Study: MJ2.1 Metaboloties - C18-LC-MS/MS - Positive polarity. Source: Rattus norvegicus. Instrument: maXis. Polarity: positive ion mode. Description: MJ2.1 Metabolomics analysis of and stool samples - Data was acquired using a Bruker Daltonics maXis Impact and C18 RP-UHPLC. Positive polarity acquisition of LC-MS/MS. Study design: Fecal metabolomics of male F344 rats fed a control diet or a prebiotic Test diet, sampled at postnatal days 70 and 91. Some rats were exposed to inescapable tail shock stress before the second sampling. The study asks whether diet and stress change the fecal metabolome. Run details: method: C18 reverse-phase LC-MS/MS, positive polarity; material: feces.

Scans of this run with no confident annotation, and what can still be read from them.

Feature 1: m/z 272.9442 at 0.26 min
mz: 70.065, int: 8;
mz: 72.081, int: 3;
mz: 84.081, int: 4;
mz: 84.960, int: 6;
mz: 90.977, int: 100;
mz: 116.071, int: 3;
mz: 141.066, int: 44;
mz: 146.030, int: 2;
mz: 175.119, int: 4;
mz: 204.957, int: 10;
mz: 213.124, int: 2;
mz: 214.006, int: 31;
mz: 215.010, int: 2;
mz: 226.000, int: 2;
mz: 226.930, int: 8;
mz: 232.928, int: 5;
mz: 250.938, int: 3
Reads as inorganic or metal-containing ion. A better scan would help confirm this. Confidence 0.78.

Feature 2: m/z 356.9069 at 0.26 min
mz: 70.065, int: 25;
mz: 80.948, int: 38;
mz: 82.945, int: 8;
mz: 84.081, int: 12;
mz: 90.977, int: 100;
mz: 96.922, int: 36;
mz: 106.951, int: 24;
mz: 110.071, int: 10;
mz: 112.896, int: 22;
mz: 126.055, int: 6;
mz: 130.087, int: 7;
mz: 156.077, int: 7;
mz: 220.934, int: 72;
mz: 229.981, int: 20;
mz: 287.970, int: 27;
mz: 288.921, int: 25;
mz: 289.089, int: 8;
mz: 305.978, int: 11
Fragments with one fitting formula: 156.077 C6H10N3O2+, 130.087 C6H12NO2+, 126.055 C6H8NO2+, 110.071 C5H8N3+, 84.081 C5H10N+, 70.065 C4H8N+. Possible markers: 70.065 (proline immonium). No confident formula. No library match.

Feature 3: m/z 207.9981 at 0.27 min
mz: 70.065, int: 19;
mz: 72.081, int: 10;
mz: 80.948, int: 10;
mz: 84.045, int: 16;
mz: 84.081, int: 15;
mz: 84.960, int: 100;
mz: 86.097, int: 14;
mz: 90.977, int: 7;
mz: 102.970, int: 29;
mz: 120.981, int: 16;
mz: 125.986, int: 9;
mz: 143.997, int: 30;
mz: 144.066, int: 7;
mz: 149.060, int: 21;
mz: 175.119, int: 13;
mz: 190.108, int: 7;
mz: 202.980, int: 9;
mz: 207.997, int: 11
No confident formula. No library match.

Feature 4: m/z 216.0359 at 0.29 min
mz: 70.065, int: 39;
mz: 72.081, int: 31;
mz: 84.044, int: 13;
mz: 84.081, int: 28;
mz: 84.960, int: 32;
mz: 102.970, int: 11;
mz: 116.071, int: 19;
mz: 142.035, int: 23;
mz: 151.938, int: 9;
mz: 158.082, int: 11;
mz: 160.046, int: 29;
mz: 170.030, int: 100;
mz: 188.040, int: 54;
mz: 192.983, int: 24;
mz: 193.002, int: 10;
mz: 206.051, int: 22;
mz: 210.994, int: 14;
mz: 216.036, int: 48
Neutral losses: CO to 188.040, CH2O2 to 170.030, C2H2O3 to 142.035. No confident formula. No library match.

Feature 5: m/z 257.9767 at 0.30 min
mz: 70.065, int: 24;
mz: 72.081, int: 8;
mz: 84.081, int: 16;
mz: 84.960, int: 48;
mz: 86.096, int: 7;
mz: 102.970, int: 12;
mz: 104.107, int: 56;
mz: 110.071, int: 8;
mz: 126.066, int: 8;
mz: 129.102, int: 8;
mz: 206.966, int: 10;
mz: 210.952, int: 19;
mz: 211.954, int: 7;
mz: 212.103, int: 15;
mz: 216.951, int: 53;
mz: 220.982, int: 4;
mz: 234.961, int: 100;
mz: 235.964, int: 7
No confident formula. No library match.

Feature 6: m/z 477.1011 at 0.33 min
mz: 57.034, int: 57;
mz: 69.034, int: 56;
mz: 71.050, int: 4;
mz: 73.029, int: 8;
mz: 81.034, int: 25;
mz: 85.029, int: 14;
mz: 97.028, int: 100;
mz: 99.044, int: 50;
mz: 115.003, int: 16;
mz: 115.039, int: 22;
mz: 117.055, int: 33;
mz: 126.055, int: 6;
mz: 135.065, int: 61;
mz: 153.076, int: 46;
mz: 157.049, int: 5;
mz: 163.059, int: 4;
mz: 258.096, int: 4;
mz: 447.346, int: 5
Fragments with one fitting formula: 126.055 C6H8NO2+, 117.055 C5H9O3+, 115.039 C5H7O3+, 115.003 C4H3O4+, 99.044 C5H7O2+, 97.028 C5H5O2+, 85.029 C4H5O2+, 81.034 C5H5O+, 73.029 C3H5O2+, 69.034 C4H5O+, 57.034 C3H5O+. Tentative formulas, best first: C16H22N4O11P+ (97% of fragment height). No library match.

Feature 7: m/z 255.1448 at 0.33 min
mz: 69.034, int: 32 C4H5O+ (C7H14N4O2 lost);
mz: 70.065, int: 21 C4H8N+ (C7H11N3O3 lost);
mz: 72.081, int: 19 C4H10N+ (C7H9N3O3 lost);
mz: 83.049, int: 14 C5H7O+ (C6H12N4O2 lost);
mz: 84.081, int: 69 C5H10N+ (C6H9N3O3 lost);
mz: 84.960, int: 19;
mz: 85.029, int: 18 C4H5O2+ (C7H14N4O lost);
mz: 101.060, int: 19 C5H9O2+ (C6H10N4O lost);
mz: 110.071, int: 31 C5H8N3+ (C6H11NO3 lost);
mz: 111.044, int: 18 C6H7O2+ (C5H12N4O lost);
mz: 123.055, int: 100 C6H7N2O+ (C5H12N2O2 lost);
mz: 124.039, int: 17 C6H6NO2+ (C5H13N3O lost);
mz: 129.055, int: 29 C6H9O3+ (C5H10N4 lost);
mz: 167.082, int: 23 C8H11N2O2+ (C3H8N2O lost);
mz: 188.022, int: 26;
mz: 204.019, int: 29;
mz: 210.124, int: 80 C10H16N3O2+ (CH3NO lost);
mz: 255.146, int: 41 C11H19N4O3+ (precursor)
Tentative composition C11H19N4O3+. Confidence 0.52.

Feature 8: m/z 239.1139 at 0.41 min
mz: 55.055, int: 4 C4H7+ (C6H8N4O3 lost);
mz: 70.065, int: 4;
mz: 72.081, int: 14 C4H10N+ (C6H5N3O3 lost);
mz: 84.081, int: 18 C5H10N+ (C5H5N3O3 lost);
mz: 86.096, int: 5 C5H12N+ (C5H3N3O3 lost);
mz: 101.060, int: 4 C5H9O2+ (C5H6N4O lost);
mz: 121.065, int: 19 C8H9O+ (C2H6N4O2 lost);
mz: 136.076, int: 100 C8H10NO+ (C2H5N3O2 lost);
mz: 138.091, int: 5 C8H12NO+ (C2H3N3O2 lost);
mz: 139.086, int: 5 C7H11N2O+ (C3H4N2O2 lost);
mz: 140.070, int: 4;
mz: 147.044, int: 6;
mz: 165.055, int: 51;
mz: 179.056, int: 11 C7H7N4O2+ (C3H8O lost);
mz: 182.081, int: 61 C9H12NO3+ (CH3N3 lost);
mz: 193.097, int: 36;
mz: 224.091, int: 29 C9H12N4O3+•;
mz: 239.113, int: 67 C10H15N4O3+ (precursor)
Tentative composition C10H15N4O3+. Confidence 0.69.

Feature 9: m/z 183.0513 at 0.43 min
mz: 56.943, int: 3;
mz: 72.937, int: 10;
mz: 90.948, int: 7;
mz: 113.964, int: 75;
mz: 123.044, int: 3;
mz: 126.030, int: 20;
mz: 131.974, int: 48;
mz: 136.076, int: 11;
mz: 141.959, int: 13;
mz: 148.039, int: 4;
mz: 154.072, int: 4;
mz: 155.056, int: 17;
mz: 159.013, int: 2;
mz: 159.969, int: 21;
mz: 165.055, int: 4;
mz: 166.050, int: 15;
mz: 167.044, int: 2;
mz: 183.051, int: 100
Tentative composition C6H7N4O3+.

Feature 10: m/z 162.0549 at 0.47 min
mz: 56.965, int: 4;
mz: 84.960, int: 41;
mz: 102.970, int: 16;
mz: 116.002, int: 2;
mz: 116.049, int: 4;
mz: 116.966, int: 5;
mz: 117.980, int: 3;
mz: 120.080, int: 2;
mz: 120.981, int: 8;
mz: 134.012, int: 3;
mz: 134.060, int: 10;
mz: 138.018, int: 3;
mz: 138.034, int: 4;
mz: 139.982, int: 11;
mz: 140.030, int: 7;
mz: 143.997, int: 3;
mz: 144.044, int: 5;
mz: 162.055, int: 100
Tentative composition C9H8NO2+.

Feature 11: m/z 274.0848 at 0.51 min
mz: 70.065, int: 26 C4H8N+;
mz: 72.081, int: 19 C4H10N+;
mz: 84.081, int: 30 C5H10N+ (C5H6N2O4S lost);
mz: 86.096, int: 100 C5H12N+ (C5H4N2O4S lost);
mz: 100.076, int: 11 C5H10NO+ (C5H6N2O3S lost);
mz: 101.060, int: 35 C5H9O2+ (C5H7N3O2S lost);
mz: 116.070, int: 8 C5H10NO2+ (C5H6N2O2S lost);
mz: 118.086, int: 49 C5H12NO2+ (C5H4N2O2S lost);
mz: 129.102, int: 7 C6H13N2O+ (C4H3NO3S lost);
mz: 130.086, int: 9 C6H12NO2+ (C4H4N2O2S lost);
mz: 157.007, int: 32 C5H5N2O2S+ (C5H11NO2 lost);
mz: 157.134, int: 85;
mz: 159.027, int: 24 C4H5N3O4+•;
mz: 175.118, int: 9;
mz: 185.129, int: 25;
mz: 232.928, int: 41;
mz: 247.049, int: 8;
mz: 250.938, int: 21
Tentative composition C10H16N3O4S+. Confidence 0.58.
Chance of each structure for C10H15N3O4S [M+H]+: 6-methyl-5-piperidin-1-ylsulfonyl-1H-pyrimidine-2,4-dione, Cc1[nH]c(=O)[nH]c(=O)c1S(=O)(=O)N1CCCCC1 0.43 | none of these 0.57

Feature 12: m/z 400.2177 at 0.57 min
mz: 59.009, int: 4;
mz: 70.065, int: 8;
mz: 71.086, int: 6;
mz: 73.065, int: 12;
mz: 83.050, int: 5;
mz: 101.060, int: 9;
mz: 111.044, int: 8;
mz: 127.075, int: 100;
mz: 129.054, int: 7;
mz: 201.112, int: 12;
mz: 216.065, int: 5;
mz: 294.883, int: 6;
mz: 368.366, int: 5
Tentative formulas, best first: C16H34NO10+ (84% of fragment height). Assuming C16H34NO10+: peaks explained: 216.065 C12H10NO3+, 201.112 C10H17O4+, 129.054 C6H9O3+, 127.075 C7H11O2+, 111.044 C6H7O2+, 101.060 C5H9O2+, 83.050 C5H7O+, 73.065 C4H9O+, 71.086 C5H11+. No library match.

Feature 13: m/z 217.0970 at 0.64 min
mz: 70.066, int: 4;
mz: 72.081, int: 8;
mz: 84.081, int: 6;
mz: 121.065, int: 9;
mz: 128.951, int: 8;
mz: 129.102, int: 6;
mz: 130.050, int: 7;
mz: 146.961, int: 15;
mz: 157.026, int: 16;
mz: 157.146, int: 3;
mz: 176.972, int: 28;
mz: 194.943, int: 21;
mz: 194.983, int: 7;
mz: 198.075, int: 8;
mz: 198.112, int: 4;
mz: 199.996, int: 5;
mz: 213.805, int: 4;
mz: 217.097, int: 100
Fragments with one fitting formula: 84.081 C5H10N+, 72.081 C4H10N+, 70.066 C4H8N+. Possible markers: 84.081 (lysine or pipecolate immonium), 70.066 (proline immonium). No confident formula. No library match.

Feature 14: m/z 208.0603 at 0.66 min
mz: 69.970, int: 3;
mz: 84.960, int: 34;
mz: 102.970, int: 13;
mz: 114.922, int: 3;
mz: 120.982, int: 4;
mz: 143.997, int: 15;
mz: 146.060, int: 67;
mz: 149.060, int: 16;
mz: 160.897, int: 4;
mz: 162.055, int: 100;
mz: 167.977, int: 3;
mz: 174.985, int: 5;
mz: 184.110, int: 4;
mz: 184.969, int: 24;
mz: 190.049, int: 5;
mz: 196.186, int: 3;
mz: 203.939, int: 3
Reads as calcium adduct ion (CaC4H14N3O4+). Confidence 0.60.

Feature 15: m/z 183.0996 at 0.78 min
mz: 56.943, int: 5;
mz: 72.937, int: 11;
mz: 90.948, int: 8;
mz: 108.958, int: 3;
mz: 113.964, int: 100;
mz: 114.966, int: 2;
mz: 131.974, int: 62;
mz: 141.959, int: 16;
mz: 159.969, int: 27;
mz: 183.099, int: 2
Reads as inorganic or metal-containing ion. Confidence 0.80.
